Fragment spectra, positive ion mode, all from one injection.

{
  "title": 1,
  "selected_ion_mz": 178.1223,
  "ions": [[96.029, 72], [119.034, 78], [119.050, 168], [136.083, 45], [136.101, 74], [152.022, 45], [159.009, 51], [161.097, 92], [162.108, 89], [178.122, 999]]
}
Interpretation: Composition C11H16NO+; not identified further. Elutes at 612 s.

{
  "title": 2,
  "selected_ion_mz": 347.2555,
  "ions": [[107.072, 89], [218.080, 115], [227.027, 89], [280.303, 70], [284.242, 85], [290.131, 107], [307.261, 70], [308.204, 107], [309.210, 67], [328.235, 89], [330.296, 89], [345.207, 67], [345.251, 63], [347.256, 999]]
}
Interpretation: Best ion formula, uncertain: C20H36NaO3+. A better scan would help confirm this. Elutes at 617 s.

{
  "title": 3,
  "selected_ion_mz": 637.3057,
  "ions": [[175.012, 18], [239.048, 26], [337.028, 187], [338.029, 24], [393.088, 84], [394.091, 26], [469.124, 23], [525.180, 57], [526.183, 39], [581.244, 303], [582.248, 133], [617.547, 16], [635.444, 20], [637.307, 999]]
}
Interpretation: Best ion formula, uncertain: C33H51O8P2+. Elutes at 618 s.
Fragment ions: m/z 393.088 C15H23O8P2+; m/z 525.180 C25H35O8P2+ loss of C8H16; m/z 581.244 C29H43O8P2+ loss of C4H8; m/z 637.307 C33H51O8P2+ precursor
Chance of each structure for C33H50O8P2 [M+H]+: CC(C)(C)c1ccc(OP2(=O)OCC3(CO2)COP(=O)(Oc2ccc(C(C)(C)C)cc2C(C)(C)C)OC3)c(C(C)(C)C)c1, p=47%; none of these, p=53%

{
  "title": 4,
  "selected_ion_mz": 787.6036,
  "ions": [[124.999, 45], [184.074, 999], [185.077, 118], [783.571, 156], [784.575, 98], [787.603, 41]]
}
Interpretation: Best ion formula, uncertain: C44H85NO8P+. What was isolated is the M+1 isotope of that ion. Elutes at 618 s.

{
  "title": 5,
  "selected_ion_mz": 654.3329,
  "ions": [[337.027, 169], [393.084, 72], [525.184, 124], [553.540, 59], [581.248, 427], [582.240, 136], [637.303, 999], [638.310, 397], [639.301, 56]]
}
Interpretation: Best ion formula, uncertain: C33H54NO8P2+. The call may need more than this one scan. Elutes at 618 s.
Fragment ions: m/z 393.084 C15H23O8P2+; m/z 582.240 C28H42NO8P2+ loss of C5H12; m/z 637.303 C33H51O8P2+ loss of NH3
Chance of each structure for C33H50O8P2 [M+NH4]+: CC(C)(C)c1ccc(OP2(=O)OCC3(CO2)COP(=O)(Oc2ccc(C(C)(C)C)cc2C(C)(C)C)OC3)c(C(C)(C)C)c1, p=30%; none of these, p=70%

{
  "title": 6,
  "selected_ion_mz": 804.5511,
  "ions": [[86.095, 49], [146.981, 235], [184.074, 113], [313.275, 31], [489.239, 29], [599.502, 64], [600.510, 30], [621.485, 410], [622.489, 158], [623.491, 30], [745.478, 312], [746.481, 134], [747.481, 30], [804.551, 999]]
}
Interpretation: Tentatively the lipid PC 36:4 (C44H80NO8P, [M+Na]+). Elutes at 620 s.
Fragment ions: m/z 146.981 C2H5NaO4P+; m/z 313.275 C19H37O3+; m/z 489.239 C25H39NaO6P+; m/z 745.478 C41H71NaO8P+ loss of C3H9N; m/z 804.551 C44H80NNaO8P+ precursor

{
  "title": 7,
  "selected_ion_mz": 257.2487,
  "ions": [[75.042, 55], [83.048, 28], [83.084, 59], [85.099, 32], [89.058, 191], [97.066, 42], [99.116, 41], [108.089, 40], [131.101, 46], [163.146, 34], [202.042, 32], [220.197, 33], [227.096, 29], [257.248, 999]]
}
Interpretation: Composition C16H33O2+; not identified further. Elutes at 621 s.

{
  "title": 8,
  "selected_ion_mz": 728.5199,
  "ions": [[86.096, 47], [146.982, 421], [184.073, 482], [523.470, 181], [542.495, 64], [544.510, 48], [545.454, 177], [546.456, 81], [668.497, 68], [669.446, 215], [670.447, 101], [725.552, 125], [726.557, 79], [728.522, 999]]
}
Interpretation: Best ion formula, uncertain: C38H76NNaO8P+. Likely class: Glycerophospholipids. Elutes at 625 s.
Fragment ions: m/z 86.096 C5H12N+; m/z 146.982 C2H5NaO4P+; m/z 544.510 C36H66NO2+ loss of C2H10NaO6P; m/z 668.497 C36H72NNaO6P+ loss of C2H4O2; m/z 669.446 C35H67NaO8P+ loss of C3H9N; m/z 728.522 C38H76NNaO8P+ precursor

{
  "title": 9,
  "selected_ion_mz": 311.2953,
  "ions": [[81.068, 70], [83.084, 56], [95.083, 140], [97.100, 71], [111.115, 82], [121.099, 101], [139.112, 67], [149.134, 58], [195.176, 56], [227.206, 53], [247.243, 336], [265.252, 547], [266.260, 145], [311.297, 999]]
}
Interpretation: [M+H]+ of FA 18:1 ethyl ester, C20H38O2. A better scan would help confirm this. Elutes at 626 s.
Fragment ions: m/z 97.100 C7H13+; m/z 139.112 C9H15O+ loss of C11H24O; m/z 247.243 C18H31+ loss of C2H8O2; m/z 265.252 C18H33O+ loss of C2H6O; m/z 311.297 C20H39O2+ precursor

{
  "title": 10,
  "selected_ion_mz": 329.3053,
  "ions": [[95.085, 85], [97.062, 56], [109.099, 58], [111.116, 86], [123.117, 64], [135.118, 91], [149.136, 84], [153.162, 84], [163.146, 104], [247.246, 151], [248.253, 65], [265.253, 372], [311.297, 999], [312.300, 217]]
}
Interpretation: Composition C20H41O3+; not identified further. A better scan would help confirm this. Elutes at 627 s.

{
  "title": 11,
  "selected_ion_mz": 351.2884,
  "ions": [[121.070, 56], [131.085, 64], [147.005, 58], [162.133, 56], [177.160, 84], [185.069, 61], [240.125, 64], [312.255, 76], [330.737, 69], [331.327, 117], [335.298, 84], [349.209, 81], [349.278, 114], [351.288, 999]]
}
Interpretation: Best ion formula, uncertain: C20H40NaO3+. A better scan would help confirm this. Elutes at 629 s.

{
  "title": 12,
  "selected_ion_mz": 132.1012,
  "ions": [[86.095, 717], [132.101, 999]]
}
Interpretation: Best ion formula, uncertain: C6H14NO2+. A better scan would help confirm this. Elutes at 631 s.

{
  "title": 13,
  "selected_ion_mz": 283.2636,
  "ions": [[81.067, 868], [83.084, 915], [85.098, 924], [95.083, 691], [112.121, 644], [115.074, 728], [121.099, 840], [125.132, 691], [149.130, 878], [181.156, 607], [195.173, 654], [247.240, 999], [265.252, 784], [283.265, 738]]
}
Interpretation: Composition C18H35O2+; not identified further. Some main peaks are unassigned, so the spectrum may be mixed. Elutes at 632 s.

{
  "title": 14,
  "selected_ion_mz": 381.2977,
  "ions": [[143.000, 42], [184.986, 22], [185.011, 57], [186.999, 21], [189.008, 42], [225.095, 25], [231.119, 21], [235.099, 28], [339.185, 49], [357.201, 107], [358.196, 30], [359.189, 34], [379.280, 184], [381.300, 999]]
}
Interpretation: Best ion formula, uncertain: C21H42NaO4+. A better scan would help confirm this. Elutes at 632 s.

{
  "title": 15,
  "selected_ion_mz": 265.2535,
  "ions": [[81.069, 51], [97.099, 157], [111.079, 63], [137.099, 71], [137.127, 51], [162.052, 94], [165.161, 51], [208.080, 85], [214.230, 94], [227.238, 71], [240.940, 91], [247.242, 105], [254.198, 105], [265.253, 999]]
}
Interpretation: Best ion formula, uncertain: C18H33O+. Elutes at 635 s.

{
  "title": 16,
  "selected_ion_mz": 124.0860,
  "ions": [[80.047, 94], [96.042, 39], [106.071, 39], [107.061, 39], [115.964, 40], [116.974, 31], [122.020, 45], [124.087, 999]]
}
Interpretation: Best ion formula, uncertain: C6H10N3+. Elutes at 637 s.

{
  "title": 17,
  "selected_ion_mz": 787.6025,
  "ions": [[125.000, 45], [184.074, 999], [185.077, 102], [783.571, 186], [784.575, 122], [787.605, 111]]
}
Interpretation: Best ion formula, uncertain: C44H85NO8P+. What was isolated is the M+1 isotope of that ion. Elutes at 643 s.

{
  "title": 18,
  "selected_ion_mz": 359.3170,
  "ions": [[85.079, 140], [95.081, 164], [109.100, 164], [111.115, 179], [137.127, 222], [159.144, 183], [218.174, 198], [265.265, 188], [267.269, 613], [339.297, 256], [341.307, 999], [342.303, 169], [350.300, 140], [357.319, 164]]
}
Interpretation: Tentatively the lipid MG 18:0 (C21H42O4, [M+H]+). Some main peaks are unassigned, so the spectrum may be mixed. Elutes at 644 s.

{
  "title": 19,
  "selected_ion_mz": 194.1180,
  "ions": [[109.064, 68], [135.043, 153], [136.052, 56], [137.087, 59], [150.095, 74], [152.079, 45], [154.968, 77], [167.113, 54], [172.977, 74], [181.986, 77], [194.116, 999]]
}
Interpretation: Best ion formula, uncertain: C11H16NO2+. Elutes at 645 s.

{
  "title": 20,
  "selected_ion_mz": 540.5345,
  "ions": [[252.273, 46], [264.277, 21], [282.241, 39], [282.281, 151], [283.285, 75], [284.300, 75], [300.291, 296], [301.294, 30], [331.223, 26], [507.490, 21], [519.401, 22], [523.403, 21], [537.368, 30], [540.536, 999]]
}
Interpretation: Best ion formula, uncertain: C34H70NO3+. Elutes at 649 s.
Fragment ions: m/z 282.241 C17H32NO2+; m/z 300.291 C18H38NO2+; m/z 540.536 C34H70NO3+ precursor

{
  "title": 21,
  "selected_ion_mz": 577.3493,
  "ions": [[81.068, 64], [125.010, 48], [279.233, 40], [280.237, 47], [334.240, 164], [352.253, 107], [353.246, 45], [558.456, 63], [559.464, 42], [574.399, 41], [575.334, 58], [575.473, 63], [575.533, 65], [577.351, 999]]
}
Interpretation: Best ion formula, uncertain: C34H50NaO6+. Another ion of the same compound would help confirm this. Elutes at 660 s.

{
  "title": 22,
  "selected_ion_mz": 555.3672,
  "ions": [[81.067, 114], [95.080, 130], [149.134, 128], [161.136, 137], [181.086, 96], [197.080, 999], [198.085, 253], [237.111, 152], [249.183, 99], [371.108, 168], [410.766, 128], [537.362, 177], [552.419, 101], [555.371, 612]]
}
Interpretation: Best ion formula, uncertain: C34H51O6+. Elutes at 663 s.

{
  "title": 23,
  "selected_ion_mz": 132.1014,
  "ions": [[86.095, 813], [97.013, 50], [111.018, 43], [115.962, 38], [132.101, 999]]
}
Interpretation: Composition C6H14NO2+; not identified further. A better scan would help confirm this. Elutes at 666 s.

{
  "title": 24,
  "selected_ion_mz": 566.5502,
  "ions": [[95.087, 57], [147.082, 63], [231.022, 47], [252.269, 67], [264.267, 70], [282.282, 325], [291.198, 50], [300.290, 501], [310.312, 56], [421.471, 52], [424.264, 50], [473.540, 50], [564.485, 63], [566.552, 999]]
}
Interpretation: C36H72NO3+; most likely C36H71NO3 as [M+H]+. No structure assigned. Elutes at 667 s.
Fragment ions: m/z 95.087 C7H11+; m/z 252.269 C17H34N+; m/z 264.267 C18H34N+; m/z 300.290 C18H38NO2+; m/z 310.312 C20H40NO+; m/z 566.552 C36H72NO3+ precursor
Chance of each structure for C36H71NO3 [M+H]+: CCCCCCCCCCCCCCCCCC(=O)NCCCCCCCCCCCCCCCCCC(=O)O, p=15%; none of these, p=85%

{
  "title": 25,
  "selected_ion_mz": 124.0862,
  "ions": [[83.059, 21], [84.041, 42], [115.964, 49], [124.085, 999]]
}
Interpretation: Best ion formula, uncertain: C6H10N3+. A better scan would help confirm this. Elutes at 671 s.

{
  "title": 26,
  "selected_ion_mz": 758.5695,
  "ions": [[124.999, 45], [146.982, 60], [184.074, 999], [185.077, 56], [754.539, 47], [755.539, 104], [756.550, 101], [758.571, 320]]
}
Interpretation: Tentatively the lipid PC 34:2 (C42H80NO8P, [M+H]+). Elutes at 678 s.
Fragment ions: m/z 124.999 C2H6O4P+; m/z 758.571 C42H81NO8P+ precursor

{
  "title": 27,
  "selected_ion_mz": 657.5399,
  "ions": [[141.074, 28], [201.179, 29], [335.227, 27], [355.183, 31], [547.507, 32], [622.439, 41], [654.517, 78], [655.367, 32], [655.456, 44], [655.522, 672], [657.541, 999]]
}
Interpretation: Best ion formula, uncertain: C40H74NaO5+. A better scan would help confirm this. Elutes at 683 s.

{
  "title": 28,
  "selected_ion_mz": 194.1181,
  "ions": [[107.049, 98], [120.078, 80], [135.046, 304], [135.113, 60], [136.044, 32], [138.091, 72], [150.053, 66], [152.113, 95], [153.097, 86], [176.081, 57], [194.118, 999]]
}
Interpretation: Best ion formula, uncertain: C11H16NO2+. Elutes at 684 s.

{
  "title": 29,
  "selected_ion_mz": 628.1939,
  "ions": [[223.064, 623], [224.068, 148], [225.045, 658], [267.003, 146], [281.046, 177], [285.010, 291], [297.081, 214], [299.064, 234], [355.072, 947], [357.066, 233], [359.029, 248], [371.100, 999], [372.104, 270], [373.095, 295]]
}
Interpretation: Likely siloxane background ion. Elutes at 685 s.

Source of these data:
Organism or sample type: Mus musculus
Instrument: maXis
Study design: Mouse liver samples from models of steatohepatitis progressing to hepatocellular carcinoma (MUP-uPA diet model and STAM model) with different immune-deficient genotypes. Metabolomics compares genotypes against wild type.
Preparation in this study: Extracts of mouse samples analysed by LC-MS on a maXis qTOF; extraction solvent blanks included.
Run details: genotype: Iga knockout; model: MUP-uPA
Project: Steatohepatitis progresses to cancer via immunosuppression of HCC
